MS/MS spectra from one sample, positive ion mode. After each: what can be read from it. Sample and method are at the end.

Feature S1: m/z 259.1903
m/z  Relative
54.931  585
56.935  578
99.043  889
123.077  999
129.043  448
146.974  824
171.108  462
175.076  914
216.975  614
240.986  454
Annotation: Ion formula probably C14H27O4+. Much of the strong signal is not assigned to this ion. RT 3200 s.

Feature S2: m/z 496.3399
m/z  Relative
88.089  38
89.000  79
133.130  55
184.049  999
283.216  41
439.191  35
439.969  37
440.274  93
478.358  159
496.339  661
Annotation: Ion formula probably C24H51NO7P+. Likely class: Glycerophospholipids. Confidence 0.54. RT 3201 s.

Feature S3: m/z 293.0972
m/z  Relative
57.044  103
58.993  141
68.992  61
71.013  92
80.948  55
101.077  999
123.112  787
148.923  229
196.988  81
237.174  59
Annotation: Not annotated. RT 3200 s.

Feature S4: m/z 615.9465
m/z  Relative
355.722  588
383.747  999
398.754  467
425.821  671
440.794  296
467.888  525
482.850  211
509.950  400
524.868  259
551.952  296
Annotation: Reads as inorganic or metal-containing ion. Confidence 0.65. RT 3201 s.

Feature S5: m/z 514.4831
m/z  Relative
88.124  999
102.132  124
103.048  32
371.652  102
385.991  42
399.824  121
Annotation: Ion formula probably C31H64NO4+. This scan alone may not settle the call. Much of the strong signal is not assigned to this ion. RT 3201 s.

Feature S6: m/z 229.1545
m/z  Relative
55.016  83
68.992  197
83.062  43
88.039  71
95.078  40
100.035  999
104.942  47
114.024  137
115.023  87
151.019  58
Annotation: Ion formula probably C11H21N2O3+. This scan alone may not settle the call. Much of the strong signal is not assigned to this ion. RT 3201 s.

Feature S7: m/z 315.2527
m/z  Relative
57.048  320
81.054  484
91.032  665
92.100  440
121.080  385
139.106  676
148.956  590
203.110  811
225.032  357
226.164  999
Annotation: Ion formula probably C18H35O4+. This scan alone may not settle the call. Much of the strong signal is not assigned to this ion. RT 3201 s.

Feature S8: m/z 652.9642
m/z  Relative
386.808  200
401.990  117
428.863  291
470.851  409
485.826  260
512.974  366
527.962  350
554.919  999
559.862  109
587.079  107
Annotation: Reads as inorganic or metal-containing ion. Confidence 0.65. RT 3201 s.

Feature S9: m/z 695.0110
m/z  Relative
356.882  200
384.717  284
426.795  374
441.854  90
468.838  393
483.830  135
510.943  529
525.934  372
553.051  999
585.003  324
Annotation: Reads as inorganic or metal-containing ion. Confidence 0.65. RT 3201 s.

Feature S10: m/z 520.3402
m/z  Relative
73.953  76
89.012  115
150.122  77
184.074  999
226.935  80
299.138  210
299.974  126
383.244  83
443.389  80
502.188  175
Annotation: Ion formula C26H51NO7P+; adduct and structure open. RT 3201 s.

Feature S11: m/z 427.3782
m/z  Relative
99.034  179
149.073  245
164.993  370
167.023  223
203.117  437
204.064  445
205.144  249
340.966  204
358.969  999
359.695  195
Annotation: Ion formula C26H51O4+; adduct and structure open. This scan alone may not settle the call. Much of the strong signal is not assigned to this ion. RT 3201 s.

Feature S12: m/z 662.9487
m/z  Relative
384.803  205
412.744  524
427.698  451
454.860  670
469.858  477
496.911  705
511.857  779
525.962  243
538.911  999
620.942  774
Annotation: Reads as inorganic or metal-containing ion. Confidence 0.65. RT 3201 s.

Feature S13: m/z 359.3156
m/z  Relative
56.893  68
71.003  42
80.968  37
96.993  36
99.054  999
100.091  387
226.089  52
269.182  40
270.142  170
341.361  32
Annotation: Ion formula probably C21H43O4+. This scan alone may not settle the call. Much of the strong signal is not assigned to this ion. RT 3200 s.

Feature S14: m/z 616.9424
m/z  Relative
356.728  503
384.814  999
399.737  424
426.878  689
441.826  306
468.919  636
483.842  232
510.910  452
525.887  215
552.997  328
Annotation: Reads as inorganic or metal-containing ion. Confidence 0.65. RT 3201 s.

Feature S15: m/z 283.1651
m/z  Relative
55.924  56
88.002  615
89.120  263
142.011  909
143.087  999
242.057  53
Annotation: Ion formula probably C14H23N2O4+. This scan alone may not settle the call. Much of the strong signal is not assigned to this ion. RT 3200 s.

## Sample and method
Species: Homo sapiens
MS platform: Orbitrap Eclipse
Study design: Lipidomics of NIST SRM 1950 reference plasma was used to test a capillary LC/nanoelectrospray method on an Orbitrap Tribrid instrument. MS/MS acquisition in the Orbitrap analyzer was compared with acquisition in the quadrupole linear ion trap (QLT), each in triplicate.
Method: MS/MS in quadrupole linear ion trap
Material: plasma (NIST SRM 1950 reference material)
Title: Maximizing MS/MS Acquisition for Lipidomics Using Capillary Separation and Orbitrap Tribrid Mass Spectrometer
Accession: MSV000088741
